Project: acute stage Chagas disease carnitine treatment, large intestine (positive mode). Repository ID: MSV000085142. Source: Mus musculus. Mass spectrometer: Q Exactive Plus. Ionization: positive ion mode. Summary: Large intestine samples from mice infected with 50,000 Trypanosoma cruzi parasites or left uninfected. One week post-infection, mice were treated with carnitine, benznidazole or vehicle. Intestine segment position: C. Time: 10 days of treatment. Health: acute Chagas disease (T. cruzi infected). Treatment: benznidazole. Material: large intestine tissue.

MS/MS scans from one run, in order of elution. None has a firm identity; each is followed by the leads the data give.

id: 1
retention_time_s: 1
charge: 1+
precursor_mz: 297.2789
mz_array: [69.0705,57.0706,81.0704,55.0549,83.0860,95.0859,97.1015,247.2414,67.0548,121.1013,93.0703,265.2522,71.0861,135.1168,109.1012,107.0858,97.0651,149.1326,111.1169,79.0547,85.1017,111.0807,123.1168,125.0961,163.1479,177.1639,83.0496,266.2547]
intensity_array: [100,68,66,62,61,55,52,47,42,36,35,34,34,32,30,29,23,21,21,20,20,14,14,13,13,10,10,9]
assignment: ["C5H9+","C4H9+","C6H9+","C4H7+","C6H11+","C7H11+","C7H13+",null,"C5H7+","C9H13+","C7H9+","C18H33O+ loss of CH4O","C5H11+","C10H15+","C8H13+","C8H11+","C6H9O+","C11H17+","C8H15+","C6H7+","C6H13+","C7H11O+","C9H15+","C8H13O+","C12H19+",null,"C5H7O+",null]
Call: A weak lead: FA 18:1 methyl ester, C19H36O2, [M+H]+. (p = 0.65)

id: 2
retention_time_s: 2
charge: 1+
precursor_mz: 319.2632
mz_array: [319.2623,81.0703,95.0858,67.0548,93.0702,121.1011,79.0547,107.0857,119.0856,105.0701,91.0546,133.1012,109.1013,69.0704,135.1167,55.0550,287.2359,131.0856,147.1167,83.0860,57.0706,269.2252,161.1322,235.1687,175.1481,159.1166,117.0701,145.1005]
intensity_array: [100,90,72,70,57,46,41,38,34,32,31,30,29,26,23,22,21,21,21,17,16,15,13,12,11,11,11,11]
assignment: ["precursor","C6H9+","C7H11+","C5H7+","C7H9+","C9H13+","C6H7+","C8H11+","C9H11+","C8H9+","C7H7+","C10H13+","C8H13+","C5H9+","C10H15+","C4H7+",null,"C10H11+","C11H15+","C6H11+","C4H9+",null,"C12H17+",null,"C13H19+","C12H15+","C9H9+",null]
Call: A weak lead: FA 20:3;O methyl ester, C21H36O3, [M+H-H2O]+. (p = 0.74)

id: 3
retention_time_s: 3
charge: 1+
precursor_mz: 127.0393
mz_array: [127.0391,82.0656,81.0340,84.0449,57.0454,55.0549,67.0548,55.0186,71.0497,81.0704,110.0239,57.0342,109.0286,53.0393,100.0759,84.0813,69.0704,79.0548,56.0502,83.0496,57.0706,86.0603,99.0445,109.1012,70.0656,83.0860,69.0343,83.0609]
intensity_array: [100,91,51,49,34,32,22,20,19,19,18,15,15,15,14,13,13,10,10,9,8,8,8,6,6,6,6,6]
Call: Neutral losses: H2O to 109.0286, CH2O2 to 81.0340, C2H2O3 to 53.0393. By mass alone: 109.0286 C6H5O2+, 99.0445 C5H7O2+, 83.0496 C5H7O+, 81.0340 C5H5O+, 79.0548 C6H7+, 71.0497 C4H7O+, 69.0343 C4H5O+, 67.0548 C5H7+, 57.0454 C2H5N2+, 57.0342 C3H5O+, 55.0549 C4H7+, 55.0186 C3H3O+, 53.0393 C4H5+.

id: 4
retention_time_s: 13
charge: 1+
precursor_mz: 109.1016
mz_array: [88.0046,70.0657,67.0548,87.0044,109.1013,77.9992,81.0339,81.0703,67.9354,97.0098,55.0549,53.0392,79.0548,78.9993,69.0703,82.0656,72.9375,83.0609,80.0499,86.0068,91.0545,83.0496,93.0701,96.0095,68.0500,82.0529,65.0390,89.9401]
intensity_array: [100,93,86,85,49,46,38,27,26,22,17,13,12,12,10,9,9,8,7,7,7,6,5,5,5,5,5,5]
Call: Neutral losses: C2H4 to 81.0703, C3H6 to 67.0548, C4H8 to 53.0392. By mass alone: 93.0701 C7H9+, 81.0703 C6H9+, 79.0548 C6H7+, 69.0703 C5H9+, 67.0548 C5H7+, 55.0549 C4H7+, 53.0392 C4H5+.

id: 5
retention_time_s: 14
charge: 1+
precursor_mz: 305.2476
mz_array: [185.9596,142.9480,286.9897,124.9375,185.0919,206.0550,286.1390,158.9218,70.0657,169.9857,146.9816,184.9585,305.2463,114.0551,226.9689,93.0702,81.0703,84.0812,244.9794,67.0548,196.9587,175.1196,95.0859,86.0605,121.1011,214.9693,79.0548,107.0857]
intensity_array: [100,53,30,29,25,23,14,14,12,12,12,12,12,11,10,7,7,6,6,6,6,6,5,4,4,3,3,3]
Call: By mass alone: 93.0702 C7H9+, 84.0812 C5H10N+, 81.0703 C6H9+, 70.0657 C4H8N+, 67.0548 C5H7+.

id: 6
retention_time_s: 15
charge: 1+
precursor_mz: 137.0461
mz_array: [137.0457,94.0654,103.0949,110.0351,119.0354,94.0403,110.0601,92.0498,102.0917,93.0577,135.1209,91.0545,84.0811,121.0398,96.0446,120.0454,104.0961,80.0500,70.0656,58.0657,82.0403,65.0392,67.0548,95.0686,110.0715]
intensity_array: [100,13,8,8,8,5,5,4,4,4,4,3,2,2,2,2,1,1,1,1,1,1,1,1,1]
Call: Likely formula C5H4N4O ([M+H]+, ion C5H5N4O+).

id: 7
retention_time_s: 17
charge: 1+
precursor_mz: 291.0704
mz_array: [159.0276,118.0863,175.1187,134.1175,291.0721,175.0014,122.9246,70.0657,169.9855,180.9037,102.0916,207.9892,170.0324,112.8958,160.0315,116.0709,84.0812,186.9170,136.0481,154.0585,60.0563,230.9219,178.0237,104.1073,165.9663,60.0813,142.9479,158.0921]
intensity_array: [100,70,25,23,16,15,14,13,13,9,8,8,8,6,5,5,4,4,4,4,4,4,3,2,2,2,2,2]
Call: Ion formula C10H12N4NaO5+; adduct and structure open. A better scan would help confirm this.

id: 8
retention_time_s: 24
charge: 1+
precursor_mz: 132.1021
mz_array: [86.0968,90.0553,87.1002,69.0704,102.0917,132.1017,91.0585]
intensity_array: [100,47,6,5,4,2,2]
assignment: ["C5H12N+ loss of CH2O2","C3H8NO2+ loss of C3H6",null,"C5H9+ loss of CH5NO2","C5H12NO+ loss of CH2O","precursor",null]
Call: Tentatively Leucine, CC(C)CC(N)C(=O)O or a related isomer (C6H13NO2, [M+H]+). (p = 0.64).
Candidates for C6H13NO2 [M+H]+, with the chance of each: Leucine, CC(C)CC(N)C(=O)O (64%) | Isoleucine, CCC(C)C(N)C(=O)O (5%) | none of these (31%)
